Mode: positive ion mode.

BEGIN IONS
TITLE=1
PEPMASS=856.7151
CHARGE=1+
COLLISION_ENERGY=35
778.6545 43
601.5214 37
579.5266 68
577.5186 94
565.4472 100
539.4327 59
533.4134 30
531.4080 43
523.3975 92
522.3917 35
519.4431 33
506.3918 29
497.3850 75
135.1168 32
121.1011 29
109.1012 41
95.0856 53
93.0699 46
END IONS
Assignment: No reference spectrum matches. No formula scored well. By mass alone: 135.1168 C10H15+, 121.1011 C9H13+, 109.1012 C8H13+, 95.0856 C7H11+, 93.0699 C7H9+. RT = 9.1 min

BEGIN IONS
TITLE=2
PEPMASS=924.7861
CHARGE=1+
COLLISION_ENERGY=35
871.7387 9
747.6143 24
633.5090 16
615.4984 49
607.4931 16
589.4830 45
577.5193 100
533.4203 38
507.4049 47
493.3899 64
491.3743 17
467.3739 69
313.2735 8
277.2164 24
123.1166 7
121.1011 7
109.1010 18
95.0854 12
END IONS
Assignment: Peaks explained: 577.5193 C37H69O4+, 467.3739 C28H51O5+. Tentative composition C55H106NO9+. RT = 9.1 min

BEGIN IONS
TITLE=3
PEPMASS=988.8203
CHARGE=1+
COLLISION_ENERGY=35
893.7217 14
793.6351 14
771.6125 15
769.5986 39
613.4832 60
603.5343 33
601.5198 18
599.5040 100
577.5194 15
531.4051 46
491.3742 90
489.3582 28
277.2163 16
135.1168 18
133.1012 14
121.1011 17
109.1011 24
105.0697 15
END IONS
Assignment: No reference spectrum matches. No formula scored well. By mass alone: 135.1168 C10H15+, 133.1012 C10H13+, 121.1011 C9H13+, 109.1011 C8H13+, 105.0697 C8H9+. RT = 9.1 min

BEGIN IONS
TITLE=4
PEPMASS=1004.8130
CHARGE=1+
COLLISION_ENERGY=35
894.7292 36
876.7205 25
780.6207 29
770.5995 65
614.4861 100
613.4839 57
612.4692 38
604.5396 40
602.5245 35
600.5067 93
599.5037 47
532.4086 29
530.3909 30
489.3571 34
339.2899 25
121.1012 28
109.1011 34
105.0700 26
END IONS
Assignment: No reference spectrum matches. No formula scored well. By mass alone: 121.1012 C9H13+, 109.1011 C8H13+, 105.0700 C8H9+. RT = 9.2 min

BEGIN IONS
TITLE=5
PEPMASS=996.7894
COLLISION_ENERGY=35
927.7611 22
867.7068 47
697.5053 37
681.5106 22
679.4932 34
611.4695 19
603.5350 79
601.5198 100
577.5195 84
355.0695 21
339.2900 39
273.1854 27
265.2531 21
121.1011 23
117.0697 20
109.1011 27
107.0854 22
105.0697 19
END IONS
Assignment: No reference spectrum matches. No formula scored well. By mass alone: 121.1011 C9H13+, 117.0697 C9H9+, 109.1011 C8H13+, 107.0854 C8H11+, 105.0697 C8H9+. RT = 9.2 min

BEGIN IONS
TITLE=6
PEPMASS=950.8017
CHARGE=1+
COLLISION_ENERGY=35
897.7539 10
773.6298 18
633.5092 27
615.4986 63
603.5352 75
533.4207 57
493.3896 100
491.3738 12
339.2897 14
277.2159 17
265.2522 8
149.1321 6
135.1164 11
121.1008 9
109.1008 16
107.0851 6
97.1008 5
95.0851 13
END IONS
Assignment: Tentative composition C57H108NO9+. RT = 9.2 min

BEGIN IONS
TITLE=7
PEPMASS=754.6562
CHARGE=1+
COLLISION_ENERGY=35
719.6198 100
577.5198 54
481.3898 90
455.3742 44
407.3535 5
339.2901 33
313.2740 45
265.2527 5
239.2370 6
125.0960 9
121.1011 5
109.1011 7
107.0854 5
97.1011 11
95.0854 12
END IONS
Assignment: Main product ions: 719.6198 C45H83O6+, 577.5198 C37H69O4+, 481.3898 C29H53O5+, 455.3742 C27H51O5+, 339.2901 C21H39O3+, 313.2740 C19H37O3+. Tentative composition C45H88NO7+. RT = 9.2 min

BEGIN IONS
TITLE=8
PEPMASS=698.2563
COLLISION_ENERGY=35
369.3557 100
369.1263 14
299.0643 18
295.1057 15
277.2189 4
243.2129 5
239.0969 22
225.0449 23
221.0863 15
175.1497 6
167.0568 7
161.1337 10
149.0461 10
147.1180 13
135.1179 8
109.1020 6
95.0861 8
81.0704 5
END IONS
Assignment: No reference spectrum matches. No formula scored well. By mass alone: 95.0861 C7H11+, 81.0704 C6H9+. The spectrum may be mixed. RT = 9.2 min

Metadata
Organism: Homo sapiens
Instrument: Obitrap ID-X Tribrid
Decomposition stage: Fresh
Method: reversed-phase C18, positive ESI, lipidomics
Material: tibial bone
Time: 2-10 days (fresh, pre-placement)
Clinical group: deceased body donor
Study: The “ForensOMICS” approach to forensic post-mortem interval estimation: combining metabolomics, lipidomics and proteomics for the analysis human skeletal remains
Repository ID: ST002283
